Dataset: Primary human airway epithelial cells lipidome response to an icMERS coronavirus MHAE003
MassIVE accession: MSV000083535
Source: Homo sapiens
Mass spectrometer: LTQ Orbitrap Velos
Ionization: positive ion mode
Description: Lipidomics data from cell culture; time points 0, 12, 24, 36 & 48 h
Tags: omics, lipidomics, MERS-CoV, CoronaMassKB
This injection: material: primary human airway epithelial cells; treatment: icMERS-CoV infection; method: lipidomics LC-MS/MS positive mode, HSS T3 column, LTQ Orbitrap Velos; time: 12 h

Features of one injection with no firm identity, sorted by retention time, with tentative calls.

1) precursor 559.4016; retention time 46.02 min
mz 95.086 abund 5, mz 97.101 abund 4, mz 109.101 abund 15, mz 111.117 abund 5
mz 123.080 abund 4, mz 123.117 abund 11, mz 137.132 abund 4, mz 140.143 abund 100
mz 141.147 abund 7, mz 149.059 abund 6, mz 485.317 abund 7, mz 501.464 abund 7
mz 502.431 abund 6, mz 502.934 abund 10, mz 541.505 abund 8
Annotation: Low-mass fragments fit 140.143 C9H18N+, 123.117 C9H15+, 111.117 C8H15+, 109.101 C8H13+.

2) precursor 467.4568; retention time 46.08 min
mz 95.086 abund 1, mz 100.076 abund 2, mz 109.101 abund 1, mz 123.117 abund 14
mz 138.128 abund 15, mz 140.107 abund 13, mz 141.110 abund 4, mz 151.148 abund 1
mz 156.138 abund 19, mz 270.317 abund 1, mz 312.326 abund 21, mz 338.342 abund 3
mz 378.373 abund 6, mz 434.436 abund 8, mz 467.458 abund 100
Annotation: Likely formula C29H58N2O2 ([M+H]+, ion C29H59N2O2+). (p = 0.88).
Peak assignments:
- 95.086: C7H11+
- 100.076: C5H10NO+
- 109.101: C8H13+
- 123.117: C9H15+
- 138.128: C9H16N+
- 140.107: C8H14NO+
- 151.148: C11H19+
- 156.138: C9H18NO+
- 270.317: C18H40N+
- 312.326: C20H42NO+
- 338.342: C22H44NO+
- 378.373: C25H48NO+
- 467.458: precursor
Possible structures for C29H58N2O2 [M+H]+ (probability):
- CCCCCCCCCCCCCCCCCCCC(=O)NC1CC(C)(C)N(O)C(C)(C)C1 (in silico) 0.20
- other 0.80

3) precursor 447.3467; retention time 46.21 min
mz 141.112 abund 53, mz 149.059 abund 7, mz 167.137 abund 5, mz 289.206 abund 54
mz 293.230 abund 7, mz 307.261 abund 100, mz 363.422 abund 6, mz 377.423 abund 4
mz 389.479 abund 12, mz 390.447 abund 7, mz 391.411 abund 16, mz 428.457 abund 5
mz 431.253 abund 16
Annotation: Best ion formula, uncertain: C28H47O4+. This scan alone may not settle the call. Some main peaks are unassigned, so the spectrum may be mixed.

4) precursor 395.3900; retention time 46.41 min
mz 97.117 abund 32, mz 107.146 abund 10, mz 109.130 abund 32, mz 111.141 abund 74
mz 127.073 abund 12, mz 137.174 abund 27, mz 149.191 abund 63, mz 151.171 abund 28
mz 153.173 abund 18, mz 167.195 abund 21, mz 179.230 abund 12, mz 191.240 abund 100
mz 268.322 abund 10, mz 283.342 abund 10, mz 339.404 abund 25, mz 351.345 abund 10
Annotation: Composition C26H51O2+; not identified further. This scan alone may not settle the call. Some main peaks are unassigned, so the spectrum may be mixed.

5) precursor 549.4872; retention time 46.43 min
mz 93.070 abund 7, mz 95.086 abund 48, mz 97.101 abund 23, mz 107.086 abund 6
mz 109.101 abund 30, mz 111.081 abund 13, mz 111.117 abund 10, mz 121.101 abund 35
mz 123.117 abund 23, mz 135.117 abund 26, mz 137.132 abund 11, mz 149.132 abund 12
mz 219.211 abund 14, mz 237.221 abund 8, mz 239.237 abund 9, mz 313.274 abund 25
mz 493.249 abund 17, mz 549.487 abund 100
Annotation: Likely formula C35H66O5 ([M+H-H2O]+, ion C35H65O4+). Likely class: Glycerolipids. (p = 0.90).
Peak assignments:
- 93.070: C7H9+
- 95.086: C7H11+
- 97.101: C7H13+
- 107.086: C8H11+
- 109.101: C8H13+
- 111.081: C7H11O+
- 111.117: C8H15+
- 121.101: C9H13+
- 123.117: C9H15+
- 135.117: C10H15+
- 137.132: C10H17+
- 149.132: C11H17+
- 219.211: C16H27+
- 237.221: C16H29O+
- 239.237: C16H31O+
- 313.274: C19H37O3+
- 549.487: precursor

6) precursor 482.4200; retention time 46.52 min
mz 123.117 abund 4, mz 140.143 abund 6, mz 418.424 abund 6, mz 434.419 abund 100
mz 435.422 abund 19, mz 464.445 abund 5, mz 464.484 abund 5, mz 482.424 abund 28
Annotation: Precursor loses CH4S to 434.419. Low-mass fragments fit 140.143 C9H18N+.

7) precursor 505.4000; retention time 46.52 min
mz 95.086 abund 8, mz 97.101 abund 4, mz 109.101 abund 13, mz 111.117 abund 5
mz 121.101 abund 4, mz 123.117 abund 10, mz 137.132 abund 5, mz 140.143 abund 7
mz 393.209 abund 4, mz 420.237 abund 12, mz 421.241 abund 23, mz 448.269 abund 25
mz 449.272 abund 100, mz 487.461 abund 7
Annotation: Low-mass fragments fit 140.143 C9H18N+, 137.132 C10H17+, 123.117 C9H15+, 111.117 C8H15+, 109.101 C8H13+, 95.086 C7H11+.

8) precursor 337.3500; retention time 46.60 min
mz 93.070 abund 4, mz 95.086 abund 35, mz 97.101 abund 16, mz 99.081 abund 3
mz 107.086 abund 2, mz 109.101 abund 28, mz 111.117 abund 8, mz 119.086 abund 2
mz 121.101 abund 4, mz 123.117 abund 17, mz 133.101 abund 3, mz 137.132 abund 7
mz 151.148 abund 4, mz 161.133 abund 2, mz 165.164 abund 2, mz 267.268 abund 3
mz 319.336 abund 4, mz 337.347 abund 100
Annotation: Low-mass fragments fit 137.132 C10H17+, 133.101 C10H13+, 123.117 C9H15+, 121.101 C9H13+, 119.086 C9H11+, 111.117 C8H15+, 109.101 C8H13+, 107.086 C8H11+, 99.081 C6H11O+, 97.101 C7H13+, 95.086 C7H11+, 93.070 C7H9+.

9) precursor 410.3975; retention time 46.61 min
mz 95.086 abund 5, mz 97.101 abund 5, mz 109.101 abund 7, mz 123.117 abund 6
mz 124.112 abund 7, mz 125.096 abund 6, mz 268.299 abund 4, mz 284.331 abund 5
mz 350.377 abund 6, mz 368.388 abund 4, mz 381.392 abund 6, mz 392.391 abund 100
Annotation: Likely formula C26H51NO2 ([M+H]+, ion C26H52NO2+). (p = 0.75).
Peak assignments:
- 95.086: C7H11+
- 97.101: C7H13+
- 109.101: C8H13+
- 123.117: C9H15+
- 124.112: C8H14N+
- 125.096: C8H13O+
- 268.299: C18H38N+
- 284.331: C19H42N+
- 350.377: C24H48N+
- 368.388: C24H50NO+
- 392.391: C26H50NO+

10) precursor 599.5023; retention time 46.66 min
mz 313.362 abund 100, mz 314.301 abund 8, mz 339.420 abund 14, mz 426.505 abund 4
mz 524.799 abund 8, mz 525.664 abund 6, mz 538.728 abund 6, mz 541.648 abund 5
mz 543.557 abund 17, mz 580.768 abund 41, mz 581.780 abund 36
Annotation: Likely inorganic or metal-containing ion. (p = 0.65)

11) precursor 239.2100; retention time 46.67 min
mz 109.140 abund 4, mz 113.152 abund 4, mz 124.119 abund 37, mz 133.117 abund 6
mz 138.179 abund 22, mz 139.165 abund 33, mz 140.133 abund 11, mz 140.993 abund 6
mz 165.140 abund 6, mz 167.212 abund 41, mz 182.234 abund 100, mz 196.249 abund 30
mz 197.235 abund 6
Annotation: Composition C14H27N2O+; not identified further. This scan alone may not settle the call. Some main peaks are unassigned, so the spectrum may be mixed.

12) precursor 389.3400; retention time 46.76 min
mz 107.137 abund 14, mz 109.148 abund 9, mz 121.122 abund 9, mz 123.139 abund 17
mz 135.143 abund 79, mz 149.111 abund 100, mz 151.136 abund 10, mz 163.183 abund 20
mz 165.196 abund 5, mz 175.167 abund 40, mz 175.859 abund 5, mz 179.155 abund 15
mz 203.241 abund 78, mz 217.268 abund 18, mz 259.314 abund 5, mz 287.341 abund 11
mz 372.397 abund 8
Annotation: Best ion formula, uncertain: C26H45O2+. This scan alone may not settle the call. Some main peaks are unassigned, so the spectrum may be mixed.

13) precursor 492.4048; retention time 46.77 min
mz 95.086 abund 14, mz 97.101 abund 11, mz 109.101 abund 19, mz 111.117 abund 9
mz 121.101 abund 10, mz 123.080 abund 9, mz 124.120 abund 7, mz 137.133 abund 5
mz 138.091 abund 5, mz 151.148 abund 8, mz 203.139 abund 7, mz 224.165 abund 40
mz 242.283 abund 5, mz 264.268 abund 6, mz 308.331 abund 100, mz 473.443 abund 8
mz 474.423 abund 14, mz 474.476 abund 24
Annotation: Best ion formula, uncertain: C30H54NO4+. This scan alone may not settle the call. (p = 0.79).
Peak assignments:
- 95.086: C7H11+
- 97.101: C7H13+
- 109.101: C8H13+
- 111.117: C8H15+
- 121.101: C9H13+
- 123.080: C8H11O+
- 137.133: C10H17+
- 138.091: C8H12NO+
- 151.148: C11H19+
- 224.165: C13H22NO2+
- 264.268: C18H34N+
- 308.331: C21H42N+

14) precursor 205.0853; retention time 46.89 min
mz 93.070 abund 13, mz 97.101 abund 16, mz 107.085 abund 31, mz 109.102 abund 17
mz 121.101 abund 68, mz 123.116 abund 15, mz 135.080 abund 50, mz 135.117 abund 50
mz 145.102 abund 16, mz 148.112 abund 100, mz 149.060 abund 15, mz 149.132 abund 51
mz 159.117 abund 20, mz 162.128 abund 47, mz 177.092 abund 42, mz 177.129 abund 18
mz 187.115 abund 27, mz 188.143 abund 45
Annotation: Best ion formula, uncertain: C12H13O3+. This spectrum alone may not be enough to confirm it.

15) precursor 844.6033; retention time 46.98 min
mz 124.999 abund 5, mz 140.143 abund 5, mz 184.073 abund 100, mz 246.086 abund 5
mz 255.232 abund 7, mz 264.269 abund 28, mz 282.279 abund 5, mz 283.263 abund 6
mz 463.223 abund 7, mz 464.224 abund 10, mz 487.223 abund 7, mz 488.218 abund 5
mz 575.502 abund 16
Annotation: Likely the lipid PC 38:3;O2 (C46H86NO10P, [M+H]+). (p = 0.74).
Peak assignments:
- 124.999: C2H6O4P+
- 140.143: C9H18N+
- 184.073: C5H15NO4P+
- 255.232: C16H31O2+
- 264.269: C18H34N+
- 282.279: C18H36NO+
- 283.263: C18H35O2+
- 463.223: C25H36O6P+
- 575.502: C37H67O4+

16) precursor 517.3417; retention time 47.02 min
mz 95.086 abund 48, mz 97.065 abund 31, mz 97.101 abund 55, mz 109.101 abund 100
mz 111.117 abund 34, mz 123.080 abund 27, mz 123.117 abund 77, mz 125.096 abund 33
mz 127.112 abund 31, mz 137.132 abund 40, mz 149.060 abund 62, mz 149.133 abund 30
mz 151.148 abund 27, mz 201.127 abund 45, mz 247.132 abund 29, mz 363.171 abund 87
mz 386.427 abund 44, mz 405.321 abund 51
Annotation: Low-mass fragments fit 151.148 C11H19+, 149.133 C11H17+, 137.132 C10H17+, 123.117 C9H15+, 111.117 C8H15+, 109.101 C8H13+, 97.101 C7H13+, 97.065 C6H9O+, 95.086 C7H11+. Ranked ion formulas (unconfirmed): C33H45N2O3+ (95% of fragment height).

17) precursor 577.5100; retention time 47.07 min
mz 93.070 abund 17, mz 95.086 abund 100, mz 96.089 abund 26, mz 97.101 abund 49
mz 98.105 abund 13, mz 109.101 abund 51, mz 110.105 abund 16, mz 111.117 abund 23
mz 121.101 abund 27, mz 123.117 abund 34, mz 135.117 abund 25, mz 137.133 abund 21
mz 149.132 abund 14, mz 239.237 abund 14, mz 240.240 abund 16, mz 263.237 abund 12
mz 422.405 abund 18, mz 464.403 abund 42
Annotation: Low-mass fragments fit 149.132 C11H17+, 137.133 C10H17+, 135.117 C10H15+, 123.117 C9H15+, 121.101 C9H13+, 111.117 C8H15+, 109.101 C8H13+, 97.101 C7H13+, 95.086 C7H11+, 93.070 C7H9+. Ranked ion formulas (unconfirmed): C37H70O2P+ (77% of fragment height).

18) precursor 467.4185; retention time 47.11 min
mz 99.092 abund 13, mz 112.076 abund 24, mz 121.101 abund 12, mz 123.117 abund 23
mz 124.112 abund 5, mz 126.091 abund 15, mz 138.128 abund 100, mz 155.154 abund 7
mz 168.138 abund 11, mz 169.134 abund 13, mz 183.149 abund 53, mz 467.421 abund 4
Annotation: Likely formula C28H54N2O3 ([M+H]+, ion C28H55N2O3+). Likely class: Fatty Acyls. (p = 0.86).
Peak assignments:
- 99.092: C5H11N2+
- 112.076: C6H10NO+
- 121.101: C9H13+
- 123.117: C9H15+
- 124.112: C8H14N+
- 126.091: C7H12NO+
- 138.128: C9H16N+
- 155.154: C9H19N2+
- 168.138: C10H18NO+
- 169.134: C9H17N2O+
- 183.149: C10H19N2O+
- 467.421: precursor

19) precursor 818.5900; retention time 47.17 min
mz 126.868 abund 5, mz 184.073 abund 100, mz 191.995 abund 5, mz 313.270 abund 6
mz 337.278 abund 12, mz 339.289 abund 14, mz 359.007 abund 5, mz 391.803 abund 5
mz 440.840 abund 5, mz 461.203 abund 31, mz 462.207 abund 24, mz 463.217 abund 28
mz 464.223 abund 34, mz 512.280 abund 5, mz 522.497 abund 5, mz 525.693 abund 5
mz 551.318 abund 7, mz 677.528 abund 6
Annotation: Likely formula C44H84NO10P ([M+H]+, ion C44H85NO10P+). Likely class: Glycerophospholipids. (p = 0.77).
Peak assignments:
- 184.073: C5H15NO4P+
- 337.278: C24H35N+•
- 339.289: C21H39O3+
- 677.528: C41H74O5P+

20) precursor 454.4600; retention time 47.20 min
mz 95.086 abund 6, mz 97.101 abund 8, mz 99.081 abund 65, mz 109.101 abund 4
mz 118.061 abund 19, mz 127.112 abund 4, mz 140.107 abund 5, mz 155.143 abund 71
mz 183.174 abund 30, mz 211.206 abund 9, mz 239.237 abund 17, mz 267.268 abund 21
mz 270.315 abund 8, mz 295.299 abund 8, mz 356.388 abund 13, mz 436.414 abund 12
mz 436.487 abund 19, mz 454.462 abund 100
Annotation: Ranked ion formulas (unconfirmed): C29H60NO2+ (80% of fragment height). The first would be C29H59NO2 as [M+H]+. Under C29H60NO2+: fragments: 356.388 C23H50NO+, 295.299 C20H39O+, 270.315 C18H40N+, 267.268 C18H35O+, 239.237 C16H31O+, 211.206 C14H27O+, 183.174 C12H23O+, 155.143 C10H19O+, 140.107 C8H14NO+, 127.112 C8H15O+, 109.101 C8H13+, 99.081 C6H11O+, 97.101 C7H13+, 95.086 C7H11+.

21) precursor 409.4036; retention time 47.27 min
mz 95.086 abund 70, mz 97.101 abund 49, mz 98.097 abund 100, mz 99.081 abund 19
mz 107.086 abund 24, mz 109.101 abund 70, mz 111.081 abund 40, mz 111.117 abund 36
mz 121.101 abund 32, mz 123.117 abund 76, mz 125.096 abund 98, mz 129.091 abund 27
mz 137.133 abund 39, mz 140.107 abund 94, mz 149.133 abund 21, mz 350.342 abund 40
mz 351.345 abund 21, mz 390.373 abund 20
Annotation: Likely formula C27H52O2 ([M+H]+, ion C27H53O2+). (p = 0.89).
Peak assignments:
- 95.086: C7H11+
- 97.101: C7H13+
- 99.081: C6H11O+
- 107.086: C8H11+
- 109.101: C8H13+
- 111.081: C7H11O+
- 111.117: C8H15+
- 121.101: C9H13+
- 123.117: C9H15+
- 125.096: C8H13O+
- 129.091: C7H13O2+
- 137.133: C10H17+
- 149.133: C11H17+

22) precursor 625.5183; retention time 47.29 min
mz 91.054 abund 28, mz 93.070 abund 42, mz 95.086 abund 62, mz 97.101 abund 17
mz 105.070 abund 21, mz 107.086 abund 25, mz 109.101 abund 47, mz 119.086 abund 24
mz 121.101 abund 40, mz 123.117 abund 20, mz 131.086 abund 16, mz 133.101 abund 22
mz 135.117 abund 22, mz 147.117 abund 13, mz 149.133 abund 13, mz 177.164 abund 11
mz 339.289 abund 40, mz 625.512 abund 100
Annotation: Low-mass fragments fit 149.133 C11H17+, 147.117 C11H15+, 135.117 C10H15+, 133.101 C10H13+, 131.086 C10H11+, 123.117 C9H15+, 121.101 C9H13+, 119.086 C9H11+, 109.101 C8H13+, 107.086 C8H11+, 105.070 C8H9+, 97.101 C7H13+, 95.086 C7H11+, 93.070 C7H9+, 91.054 C7H7+.

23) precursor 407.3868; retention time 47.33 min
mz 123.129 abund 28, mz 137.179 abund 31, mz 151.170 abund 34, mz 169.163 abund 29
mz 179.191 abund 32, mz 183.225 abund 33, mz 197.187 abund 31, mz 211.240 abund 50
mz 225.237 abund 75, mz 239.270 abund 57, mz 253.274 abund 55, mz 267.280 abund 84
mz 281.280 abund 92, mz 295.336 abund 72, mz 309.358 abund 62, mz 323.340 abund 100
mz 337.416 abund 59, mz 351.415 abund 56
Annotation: Composition C27H51O2+; not identified further. This scan alone may not settle the call. Some main peaks are unassigned, so the spectrum may be mixed.

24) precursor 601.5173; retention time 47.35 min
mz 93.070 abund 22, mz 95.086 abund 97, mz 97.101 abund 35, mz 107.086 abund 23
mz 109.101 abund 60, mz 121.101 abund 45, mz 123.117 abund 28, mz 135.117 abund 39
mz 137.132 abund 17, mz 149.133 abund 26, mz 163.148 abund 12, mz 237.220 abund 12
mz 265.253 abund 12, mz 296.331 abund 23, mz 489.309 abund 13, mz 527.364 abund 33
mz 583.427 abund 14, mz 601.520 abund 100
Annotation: Likely formula C39H70O5 ([M+H-H2O]+, ion C39H69O4+). Likely class: Glycerolipids. (p = 0.88).
Peak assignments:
- 93.070: C7H9+
- 95.086: C7H11+
- 97.101: C7H13+
- 107.086: C8H11+
- 109.101: C8H13+
- 121.101: C9H13+
- 123.117: C9H15+
- 135.117: C10H15+
- 137.132: C10H17+
- 149.133: C11H17+
- 163.148: C12H19+
- 237.220: C16H29O+
- 265.253: C18H33O+
- 601.520: precursor

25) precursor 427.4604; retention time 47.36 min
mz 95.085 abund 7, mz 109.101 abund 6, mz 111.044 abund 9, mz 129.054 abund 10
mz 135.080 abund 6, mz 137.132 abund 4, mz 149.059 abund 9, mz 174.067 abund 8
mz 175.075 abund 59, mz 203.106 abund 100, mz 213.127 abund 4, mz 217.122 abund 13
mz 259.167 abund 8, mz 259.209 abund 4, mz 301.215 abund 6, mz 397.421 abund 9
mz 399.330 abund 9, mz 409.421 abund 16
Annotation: Low-mass fragments fit 109.101 C8H13+, 95.085 C7H11+.
